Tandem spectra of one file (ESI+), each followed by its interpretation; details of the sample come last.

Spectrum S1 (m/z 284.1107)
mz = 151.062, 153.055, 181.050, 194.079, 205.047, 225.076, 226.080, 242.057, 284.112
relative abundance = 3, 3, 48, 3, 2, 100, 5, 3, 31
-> Ion C11H19NNaO6+, likely [M+Na]+ of C11H19NO6; structure open. Class: Carboxylic acids and derivatives. This ion alone may not settle the call. Estimated probability 0.86. The spectrum may be mixed. Observed at 299 s. Collision energy 40.
Annotated peaks: 284.112 C11H19NNaO6+ precursor; 225.076 C11H13O5+ (H6NNaO lost); 181.050 C9H9O4+ (C2H10NNaO2 lost)

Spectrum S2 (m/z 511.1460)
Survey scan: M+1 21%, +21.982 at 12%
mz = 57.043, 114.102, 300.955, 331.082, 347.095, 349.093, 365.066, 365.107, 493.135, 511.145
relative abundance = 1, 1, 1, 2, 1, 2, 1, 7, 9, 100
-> Neutral losses: C6H10O5 to 349.093. Small ions: 114.102 C5H12N3+. Observed at 299 s. Collision energy 40.

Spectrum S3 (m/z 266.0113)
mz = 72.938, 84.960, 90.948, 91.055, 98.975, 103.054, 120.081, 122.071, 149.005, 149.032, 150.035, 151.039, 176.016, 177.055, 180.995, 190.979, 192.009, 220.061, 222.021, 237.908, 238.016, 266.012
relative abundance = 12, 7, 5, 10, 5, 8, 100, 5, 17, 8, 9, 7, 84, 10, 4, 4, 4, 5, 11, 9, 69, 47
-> Small ions: 103.054 C8H7+, 91.055 C7H7+. The spectrum may be mixed. Observed at 298 s. Collision energy 40.

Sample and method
Source: Triticum aestivum
MS platform: Thermo Q Exactive HF-X Orbitrap
This injection: material: grain; strain: Zhengmai 7698; method: positive polarity, C18; extract: 80% methanol; chromatography: Reversed phase; Thermo Hypersil GOLD C18 (100 x 2.1mm, 1.9um); cultivar: ZM7698
Data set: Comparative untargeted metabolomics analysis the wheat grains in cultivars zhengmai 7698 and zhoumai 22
